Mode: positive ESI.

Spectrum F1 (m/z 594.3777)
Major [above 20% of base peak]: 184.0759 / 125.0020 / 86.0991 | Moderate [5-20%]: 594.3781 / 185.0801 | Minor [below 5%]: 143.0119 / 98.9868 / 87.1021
Likely the lipid PC 21:1;O (C29H57NO9P, [M]+). tR 3.2 min.

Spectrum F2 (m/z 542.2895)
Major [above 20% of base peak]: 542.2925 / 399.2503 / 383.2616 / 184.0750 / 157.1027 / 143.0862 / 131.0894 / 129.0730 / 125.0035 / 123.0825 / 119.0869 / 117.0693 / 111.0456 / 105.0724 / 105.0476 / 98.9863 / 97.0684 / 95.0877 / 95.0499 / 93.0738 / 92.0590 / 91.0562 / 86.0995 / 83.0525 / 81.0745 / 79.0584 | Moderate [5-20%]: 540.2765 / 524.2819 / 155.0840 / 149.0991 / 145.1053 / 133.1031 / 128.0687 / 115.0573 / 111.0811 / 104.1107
Small ions: 143.0862 C11H11+, 117.0693 C9H9+, 111.0811 C7H11O+, 95.0499 C6H7O+. tR 2.8 min.

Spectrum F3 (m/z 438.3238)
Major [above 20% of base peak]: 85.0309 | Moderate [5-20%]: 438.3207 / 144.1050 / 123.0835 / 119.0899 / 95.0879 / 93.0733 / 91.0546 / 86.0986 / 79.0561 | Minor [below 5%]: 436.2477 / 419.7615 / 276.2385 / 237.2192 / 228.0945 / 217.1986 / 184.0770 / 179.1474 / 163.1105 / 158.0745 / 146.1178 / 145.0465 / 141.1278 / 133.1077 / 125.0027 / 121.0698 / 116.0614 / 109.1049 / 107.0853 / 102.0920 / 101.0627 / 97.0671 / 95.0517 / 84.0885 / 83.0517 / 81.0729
Ion formula probably C25H44NO5+. This scan alone may not settle the call. Some main peaks are unassigned, so the spectrum may be mixed. tR 2.8 min.

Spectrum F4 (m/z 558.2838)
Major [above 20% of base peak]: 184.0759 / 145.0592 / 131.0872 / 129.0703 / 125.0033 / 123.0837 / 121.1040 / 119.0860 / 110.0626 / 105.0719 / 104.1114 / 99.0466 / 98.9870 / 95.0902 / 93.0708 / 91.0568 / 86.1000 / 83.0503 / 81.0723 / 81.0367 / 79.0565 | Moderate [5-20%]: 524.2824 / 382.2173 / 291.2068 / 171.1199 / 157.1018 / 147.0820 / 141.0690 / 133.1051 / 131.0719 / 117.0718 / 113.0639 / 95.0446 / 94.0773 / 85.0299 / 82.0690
Small ions: 157.1018 C12H13+, 129.0703 C10H9+, 119.0860 C9H11+, 93.0708 C7H9+, 83.0503 C5H7O+. tR 2.8 min.

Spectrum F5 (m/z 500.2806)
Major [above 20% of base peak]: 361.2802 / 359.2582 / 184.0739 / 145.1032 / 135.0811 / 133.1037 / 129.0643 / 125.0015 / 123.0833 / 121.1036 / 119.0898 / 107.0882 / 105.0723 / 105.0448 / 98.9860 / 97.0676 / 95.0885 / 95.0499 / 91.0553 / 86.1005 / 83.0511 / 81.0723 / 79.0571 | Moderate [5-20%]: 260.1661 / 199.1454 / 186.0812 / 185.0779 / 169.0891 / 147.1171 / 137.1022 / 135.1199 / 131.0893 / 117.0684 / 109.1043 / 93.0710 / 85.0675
Ion formula probably C25H43NO7P+. This scan alone may not settle the call. Some main peaks are unassigned, so the spectrum may be mixed. tR 2.8 min.

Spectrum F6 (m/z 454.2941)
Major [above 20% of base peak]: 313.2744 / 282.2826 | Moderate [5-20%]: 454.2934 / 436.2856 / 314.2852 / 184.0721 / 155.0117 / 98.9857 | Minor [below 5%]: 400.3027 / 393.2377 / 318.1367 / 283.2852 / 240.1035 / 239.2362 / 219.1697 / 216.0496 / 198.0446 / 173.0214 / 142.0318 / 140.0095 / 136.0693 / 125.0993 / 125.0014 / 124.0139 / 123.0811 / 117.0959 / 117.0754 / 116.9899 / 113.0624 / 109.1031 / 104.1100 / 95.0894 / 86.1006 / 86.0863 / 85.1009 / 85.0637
Composition C21H45NO7P+; not identified further. Class: Glycerophospholipids. This scan alone may not settle the call. tR 3.1 min.
Fragment ions: 313.2744 = C19H37O3+ loss of C2H8NO4P; 436.2856 = C21H43NO6P+ loss of H2O; 454.2934 = precursor

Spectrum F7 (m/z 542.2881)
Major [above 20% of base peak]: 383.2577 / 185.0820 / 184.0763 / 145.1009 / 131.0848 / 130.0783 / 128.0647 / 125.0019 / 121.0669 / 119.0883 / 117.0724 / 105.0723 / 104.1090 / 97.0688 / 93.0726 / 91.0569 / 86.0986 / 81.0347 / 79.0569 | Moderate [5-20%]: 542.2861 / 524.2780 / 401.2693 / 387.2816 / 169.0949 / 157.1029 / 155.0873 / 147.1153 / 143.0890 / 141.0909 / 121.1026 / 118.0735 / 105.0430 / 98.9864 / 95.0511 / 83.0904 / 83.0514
Precursor loses H2O to 524.2780, C2H8NO4P to 401.2693. Small ions: 145.1009 C11H13+. tR 2.7 min.

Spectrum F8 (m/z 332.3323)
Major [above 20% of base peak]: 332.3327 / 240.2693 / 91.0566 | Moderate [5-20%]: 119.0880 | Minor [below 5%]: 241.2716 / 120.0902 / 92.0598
Composition C23H42N+; not identified further. This scan alone may not settle the call. Some main peaks are unassigned, so the spectrum may be mixed. tR 3.3 min.

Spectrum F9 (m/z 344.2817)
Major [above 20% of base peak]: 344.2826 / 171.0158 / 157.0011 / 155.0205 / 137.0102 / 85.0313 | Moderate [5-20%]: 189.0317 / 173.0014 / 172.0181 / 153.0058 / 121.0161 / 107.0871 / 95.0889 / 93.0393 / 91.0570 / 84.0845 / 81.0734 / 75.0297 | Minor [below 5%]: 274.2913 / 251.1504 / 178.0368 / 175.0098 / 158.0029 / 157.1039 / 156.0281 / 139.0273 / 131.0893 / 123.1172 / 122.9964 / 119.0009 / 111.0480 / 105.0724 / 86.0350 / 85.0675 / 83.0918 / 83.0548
Ion formula probably C19H38NO4+. Some main peaks are unassigned, so the spectrum may be mixed. tR 2.8 min.

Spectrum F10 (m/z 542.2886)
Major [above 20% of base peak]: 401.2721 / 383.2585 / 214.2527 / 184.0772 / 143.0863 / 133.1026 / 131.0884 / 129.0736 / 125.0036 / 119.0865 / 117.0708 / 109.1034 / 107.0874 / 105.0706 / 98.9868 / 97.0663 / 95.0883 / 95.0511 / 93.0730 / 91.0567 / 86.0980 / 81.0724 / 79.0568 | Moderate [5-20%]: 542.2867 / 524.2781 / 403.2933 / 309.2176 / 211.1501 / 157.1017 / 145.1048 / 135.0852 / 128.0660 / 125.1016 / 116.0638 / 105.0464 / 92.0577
Ion formula probably C27H45NO8P+. tR 2.8 min.

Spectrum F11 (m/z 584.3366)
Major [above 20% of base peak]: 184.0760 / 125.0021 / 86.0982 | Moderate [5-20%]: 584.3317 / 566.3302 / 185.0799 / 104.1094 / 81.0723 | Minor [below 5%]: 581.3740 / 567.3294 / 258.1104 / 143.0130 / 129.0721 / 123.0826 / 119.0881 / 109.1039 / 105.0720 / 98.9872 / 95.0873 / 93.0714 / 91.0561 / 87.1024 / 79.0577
Likely the lipid PC 22:5 (C30H50NO8P, [M+H]+). This scan alone may not settle the call. tR 2.8 min.

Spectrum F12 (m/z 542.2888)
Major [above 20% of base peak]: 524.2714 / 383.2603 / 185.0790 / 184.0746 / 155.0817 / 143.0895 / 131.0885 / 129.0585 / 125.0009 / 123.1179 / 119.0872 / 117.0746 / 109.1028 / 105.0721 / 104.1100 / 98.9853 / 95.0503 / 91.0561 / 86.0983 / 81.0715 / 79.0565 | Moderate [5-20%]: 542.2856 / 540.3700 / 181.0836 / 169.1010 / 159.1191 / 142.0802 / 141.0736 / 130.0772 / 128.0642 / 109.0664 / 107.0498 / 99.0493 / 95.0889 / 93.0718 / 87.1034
Small ions: 169.1010 C13H13+, 123.1179 C9H15+, 107.0498 C7H7O+, 95.0503 C6H7O+. tR 2.7 min.

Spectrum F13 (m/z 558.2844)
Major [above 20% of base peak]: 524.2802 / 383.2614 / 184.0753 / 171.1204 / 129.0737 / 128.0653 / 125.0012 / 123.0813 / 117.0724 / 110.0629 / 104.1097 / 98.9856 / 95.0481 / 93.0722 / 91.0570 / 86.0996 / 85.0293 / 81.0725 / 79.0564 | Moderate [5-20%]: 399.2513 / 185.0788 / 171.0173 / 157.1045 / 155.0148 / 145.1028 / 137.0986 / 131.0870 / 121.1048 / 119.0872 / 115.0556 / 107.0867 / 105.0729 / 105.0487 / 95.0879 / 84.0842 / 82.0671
Small ions: 123.0813 C8H11O+, 107.0867 C8H11+, 85.0293 C4H5O2+. tR 2.8 min.

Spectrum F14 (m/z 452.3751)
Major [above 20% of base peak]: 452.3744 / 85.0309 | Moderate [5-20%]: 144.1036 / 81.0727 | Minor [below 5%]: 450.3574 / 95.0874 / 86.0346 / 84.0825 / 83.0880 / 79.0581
Composition C27H50NO4+; not identified further. This scan alone may not settle the call. Some main peaks are unassigned, so the spectrum may be mixed. tR 3.4 min.

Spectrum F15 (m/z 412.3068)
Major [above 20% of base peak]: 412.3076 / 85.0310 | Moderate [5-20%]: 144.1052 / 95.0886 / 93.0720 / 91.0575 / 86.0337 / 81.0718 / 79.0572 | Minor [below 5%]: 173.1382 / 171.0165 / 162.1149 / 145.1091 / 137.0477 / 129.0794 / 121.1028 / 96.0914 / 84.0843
Composition C23H42NO5+; not identified further. This scan alone may not settle the call. Some main peaks are unassigned, so the spectrum may be mixed. tR 2.7 min.

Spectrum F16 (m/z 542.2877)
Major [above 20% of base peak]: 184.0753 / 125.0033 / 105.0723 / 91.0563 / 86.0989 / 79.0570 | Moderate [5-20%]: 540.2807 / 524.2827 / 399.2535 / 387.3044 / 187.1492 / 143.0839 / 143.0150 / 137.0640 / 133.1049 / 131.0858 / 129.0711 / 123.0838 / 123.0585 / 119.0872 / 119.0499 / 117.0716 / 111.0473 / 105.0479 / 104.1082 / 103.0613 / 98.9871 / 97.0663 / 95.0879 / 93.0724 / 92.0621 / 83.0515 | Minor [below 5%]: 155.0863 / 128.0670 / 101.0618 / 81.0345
Small ions: 131.0858 C10H11+, 129.0711 C10H9+. tR 2.8 min.

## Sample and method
Sample origin: Mus musculus
Mass spectrometer: maXis
Study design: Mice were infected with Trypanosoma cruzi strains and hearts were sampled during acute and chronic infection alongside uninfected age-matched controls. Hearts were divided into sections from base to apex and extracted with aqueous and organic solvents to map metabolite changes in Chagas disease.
Material: heart tissue
Health: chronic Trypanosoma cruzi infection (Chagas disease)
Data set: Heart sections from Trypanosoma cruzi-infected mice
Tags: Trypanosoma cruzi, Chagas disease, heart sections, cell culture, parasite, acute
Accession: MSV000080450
